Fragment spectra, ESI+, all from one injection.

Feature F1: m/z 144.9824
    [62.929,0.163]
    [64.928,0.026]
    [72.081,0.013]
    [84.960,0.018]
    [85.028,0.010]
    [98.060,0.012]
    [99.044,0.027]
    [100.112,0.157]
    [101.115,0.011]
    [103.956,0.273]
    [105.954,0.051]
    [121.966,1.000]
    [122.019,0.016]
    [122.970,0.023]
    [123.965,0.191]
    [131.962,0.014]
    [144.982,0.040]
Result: Likely inorganic or metal-containing ion. (p = 0.80). RT = 5.2 min

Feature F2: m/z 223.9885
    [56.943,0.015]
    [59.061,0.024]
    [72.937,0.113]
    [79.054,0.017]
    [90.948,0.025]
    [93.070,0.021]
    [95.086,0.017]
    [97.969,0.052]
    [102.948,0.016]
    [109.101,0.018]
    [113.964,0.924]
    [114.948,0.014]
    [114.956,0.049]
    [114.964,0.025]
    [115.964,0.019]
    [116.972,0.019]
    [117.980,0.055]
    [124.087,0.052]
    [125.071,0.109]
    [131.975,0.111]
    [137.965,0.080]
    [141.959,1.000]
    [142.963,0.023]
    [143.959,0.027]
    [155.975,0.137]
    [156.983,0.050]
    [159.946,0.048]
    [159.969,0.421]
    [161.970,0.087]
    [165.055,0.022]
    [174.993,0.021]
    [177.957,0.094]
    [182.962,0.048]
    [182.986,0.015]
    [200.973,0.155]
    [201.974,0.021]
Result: Likely inorganic or metal-containing ion. (p = 0.80). RT = 5.2 min

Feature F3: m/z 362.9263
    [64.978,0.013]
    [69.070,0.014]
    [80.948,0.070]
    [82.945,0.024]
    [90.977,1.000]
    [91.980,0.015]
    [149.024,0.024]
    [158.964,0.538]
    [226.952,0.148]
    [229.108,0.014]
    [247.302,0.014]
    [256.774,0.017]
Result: Likely salt cluster ion: C5H5O10Na6+. (p = 0.94). RT = 5.2 min

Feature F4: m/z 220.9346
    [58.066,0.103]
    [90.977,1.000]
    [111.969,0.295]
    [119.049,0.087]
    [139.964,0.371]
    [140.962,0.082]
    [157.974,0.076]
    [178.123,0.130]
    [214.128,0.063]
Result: Likely inorganic or metal-containing ion. (p = 0.80). RT = 5.2 min

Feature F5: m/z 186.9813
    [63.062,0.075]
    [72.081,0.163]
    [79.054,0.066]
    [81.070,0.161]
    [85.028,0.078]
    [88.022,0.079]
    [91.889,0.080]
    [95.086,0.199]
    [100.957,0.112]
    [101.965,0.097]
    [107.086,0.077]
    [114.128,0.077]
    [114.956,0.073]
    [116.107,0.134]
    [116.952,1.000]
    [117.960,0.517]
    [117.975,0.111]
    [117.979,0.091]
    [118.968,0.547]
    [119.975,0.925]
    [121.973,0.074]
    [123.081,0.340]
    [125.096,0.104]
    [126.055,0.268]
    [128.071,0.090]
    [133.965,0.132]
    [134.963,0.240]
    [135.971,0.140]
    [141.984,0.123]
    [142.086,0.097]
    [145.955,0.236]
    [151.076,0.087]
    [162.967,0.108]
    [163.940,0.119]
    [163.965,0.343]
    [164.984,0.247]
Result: Likely inorganic or metal-containing ion. (p = 0.80). RT = 5.3 min

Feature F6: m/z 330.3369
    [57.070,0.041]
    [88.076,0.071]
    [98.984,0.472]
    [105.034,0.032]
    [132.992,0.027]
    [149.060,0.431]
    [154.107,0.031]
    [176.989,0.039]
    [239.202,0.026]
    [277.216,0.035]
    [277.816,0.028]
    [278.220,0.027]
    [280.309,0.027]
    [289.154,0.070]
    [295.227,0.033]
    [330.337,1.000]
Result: Likely formula C20H40O2 ([M+NH4]+, ion C20H44NO2+). RT = 5.3 min

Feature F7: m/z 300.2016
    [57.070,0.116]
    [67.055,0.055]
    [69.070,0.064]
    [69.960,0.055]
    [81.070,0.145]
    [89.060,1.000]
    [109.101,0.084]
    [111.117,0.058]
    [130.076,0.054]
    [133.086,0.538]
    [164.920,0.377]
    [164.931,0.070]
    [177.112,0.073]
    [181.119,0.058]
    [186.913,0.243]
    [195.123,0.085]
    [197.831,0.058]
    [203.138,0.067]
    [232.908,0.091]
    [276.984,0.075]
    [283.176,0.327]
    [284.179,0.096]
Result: [M+NH4]+ of C12H26O7; best candidate, uncertain: Hexaethylene glycol, OCCOCCOCCOCCOCCOCCO. (p = 0.65). RT = 5.3 min.
Chance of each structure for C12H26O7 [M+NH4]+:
- 65% Hexaethylene glycol, OCCOCCOCCOCCOCCOCCO
- 35% not listed

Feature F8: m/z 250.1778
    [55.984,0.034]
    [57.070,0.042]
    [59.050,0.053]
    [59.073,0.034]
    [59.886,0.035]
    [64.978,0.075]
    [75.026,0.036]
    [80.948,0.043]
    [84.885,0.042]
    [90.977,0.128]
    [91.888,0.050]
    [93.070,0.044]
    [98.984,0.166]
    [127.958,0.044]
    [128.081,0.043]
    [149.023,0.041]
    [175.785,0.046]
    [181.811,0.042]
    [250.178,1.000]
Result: Ion formula C13H25NNaO2+; adduct and structure open. Another ion of the same compound would help confirm this. RT = 5.3 min

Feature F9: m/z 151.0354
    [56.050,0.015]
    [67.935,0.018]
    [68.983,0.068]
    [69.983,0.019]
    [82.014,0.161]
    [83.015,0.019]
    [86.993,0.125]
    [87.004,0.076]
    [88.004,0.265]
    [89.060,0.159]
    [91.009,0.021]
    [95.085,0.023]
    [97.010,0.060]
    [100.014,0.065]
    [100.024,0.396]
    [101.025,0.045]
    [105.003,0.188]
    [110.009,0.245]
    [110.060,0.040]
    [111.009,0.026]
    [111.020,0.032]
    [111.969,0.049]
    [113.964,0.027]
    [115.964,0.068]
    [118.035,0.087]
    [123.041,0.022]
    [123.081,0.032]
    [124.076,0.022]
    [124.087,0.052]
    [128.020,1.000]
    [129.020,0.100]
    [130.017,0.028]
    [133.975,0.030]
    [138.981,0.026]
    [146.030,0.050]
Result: Likely magnesium adduct ion: MgC5H7N2O2+. This scan alone may not settle the call. (p = 0.77). RT = 5.4 min

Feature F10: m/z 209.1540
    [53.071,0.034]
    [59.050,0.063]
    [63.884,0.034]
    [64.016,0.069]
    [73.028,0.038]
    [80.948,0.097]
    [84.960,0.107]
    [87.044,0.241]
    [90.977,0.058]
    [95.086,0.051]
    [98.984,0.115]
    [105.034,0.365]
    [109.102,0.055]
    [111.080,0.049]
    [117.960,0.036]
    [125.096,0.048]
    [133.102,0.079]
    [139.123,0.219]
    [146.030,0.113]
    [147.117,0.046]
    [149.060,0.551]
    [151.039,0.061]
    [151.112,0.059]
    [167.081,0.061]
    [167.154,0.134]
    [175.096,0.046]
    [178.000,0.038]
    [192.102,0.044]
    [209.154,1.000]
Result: Tentative composition C13H21O2+. RT = 5.4 min

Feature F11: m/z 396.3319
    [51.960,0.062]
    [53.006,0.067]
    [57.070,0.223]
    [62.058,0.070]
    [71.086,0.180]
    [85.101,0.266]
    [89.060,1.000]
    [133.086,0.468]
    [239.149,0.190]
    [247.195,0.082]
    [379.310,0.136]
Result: Tentatively 2-[2-[2-[2-(2-decoxyethoxy)ethoxy]ethoxy]ethoxy]ethanol, CCCCCCCCCCOCCOCCOCCOCCOCCO or a related isomer (C20H42O6, [M+NH4]+). (p = 0.51). RT = 5.4 min.
Chance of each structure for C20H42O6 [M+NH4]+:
- 51% 2-[2-[2-[2-(2-decoxyethoxy)ethoxy]ethoxy]ethoxy]ethanol, CCCCCCCCCCOCCOCCOCCOCCOCCO
- 6% CCCCC(C)CCCCOCCOCCOCCOCCOCCO
- 5% CCCCCCC(C)CCOCCOCCOCCOCCOCCO
- 4% CC(C)CCCCCCCOCCOCCOCCOCCOCCO
- 4% CCCCCC(C)CCCOCCOCCOCCOCCOCCO
- 30% not listed

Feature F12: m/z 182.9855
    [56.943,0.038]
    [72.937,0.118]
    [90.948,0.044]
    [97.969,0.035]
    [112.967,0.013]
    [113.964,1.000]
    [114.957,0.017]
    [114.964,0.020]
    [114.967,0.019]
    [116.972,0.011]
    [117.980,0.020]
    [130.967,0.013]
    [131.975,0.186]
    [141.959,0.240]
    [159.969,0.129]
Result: Likely inorganic or metal-containing ion. (p = 0.80). RT = 5.4 min

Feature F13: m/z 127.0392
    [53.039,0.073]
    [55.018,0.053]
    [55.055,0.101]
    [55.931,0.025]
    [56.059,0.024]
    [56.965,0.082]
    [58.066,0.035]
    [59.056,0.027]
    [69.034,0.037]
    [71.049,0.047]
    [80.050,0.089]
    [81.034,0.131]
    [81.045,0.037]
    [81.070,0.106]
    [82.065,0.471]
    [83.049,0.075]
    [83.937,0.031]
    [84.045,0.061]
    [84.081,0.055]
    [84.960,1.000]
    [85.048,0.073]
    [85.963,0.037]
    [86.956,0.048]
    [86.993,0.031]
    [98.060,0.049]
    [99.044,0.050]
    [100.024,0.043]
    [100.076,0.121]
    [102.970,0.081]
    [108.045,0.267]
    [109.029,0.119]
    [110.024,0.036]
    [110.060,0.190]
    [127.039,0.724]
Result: Tentative composition C6H7O3+. The call may need more than this one scan. Much of the strong signal is not assigned to this ion. RT = 5.4 min

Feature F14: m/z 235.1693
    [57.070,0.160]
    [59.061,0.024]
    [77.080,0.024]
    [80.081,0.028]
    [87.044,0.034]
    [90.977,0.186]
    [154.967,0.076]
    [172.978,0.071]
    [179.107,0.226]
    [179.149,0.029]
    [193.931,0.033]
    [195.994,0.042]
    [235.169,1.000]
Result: Fragments: 179.107 C11H15O2+, 87.044 C4H7O2+, 57.070 C4H9+. [M+H]+ of C15H22O2, probably 3,5-Ditert-butyl-4-hydroxybenzaldehyde, CC(C)(C)c1cc(C=O)cc(C(C)(C)C)c1O. RT = 5.4 min

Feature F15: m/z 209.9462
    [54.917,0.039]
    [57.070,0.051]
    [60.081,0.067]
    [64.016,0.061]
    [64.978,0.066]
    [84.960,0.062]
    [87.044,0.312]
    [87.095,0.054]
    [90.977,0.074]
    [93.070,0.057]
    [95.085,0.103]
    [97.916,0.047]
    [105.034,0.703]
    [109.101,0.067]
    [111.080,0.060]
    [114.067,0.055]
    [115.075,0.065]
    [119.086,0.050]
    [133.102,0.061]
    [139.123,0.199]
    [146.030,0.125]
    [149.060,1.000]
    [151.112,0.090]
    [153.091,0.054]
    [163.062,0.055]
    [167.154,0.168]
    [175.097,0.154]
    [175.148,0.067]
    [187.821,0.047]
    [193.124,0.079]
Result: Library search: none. Formula: undetermined. RT = 5.5 min

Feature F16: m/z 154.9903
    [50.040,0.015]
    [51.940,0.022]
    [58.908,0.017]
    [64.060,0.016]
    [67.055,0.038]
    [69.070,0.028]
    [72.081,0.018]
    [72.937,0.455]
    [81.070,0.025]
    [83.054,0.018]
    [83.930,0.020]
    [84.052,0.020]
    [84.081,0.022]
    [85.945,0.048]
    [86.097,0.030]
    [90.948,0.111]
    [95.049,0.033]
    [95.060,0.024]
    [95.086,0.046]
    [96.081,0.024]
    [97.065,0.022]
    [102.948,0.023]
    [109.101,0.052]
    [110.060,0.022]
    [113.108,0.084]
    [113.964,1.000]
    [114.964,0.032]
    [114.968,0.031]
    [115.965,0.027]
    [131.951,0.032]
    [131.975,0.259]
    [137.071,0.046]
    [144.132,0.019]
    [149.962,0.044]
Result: Likely inorganic or metal-containing ion. (p = 0.80). RT = 5.5 min

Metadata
MS platform: Q Exactive
Study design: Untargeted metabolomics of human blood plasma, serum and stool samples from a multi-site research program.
Run type: blank
Study: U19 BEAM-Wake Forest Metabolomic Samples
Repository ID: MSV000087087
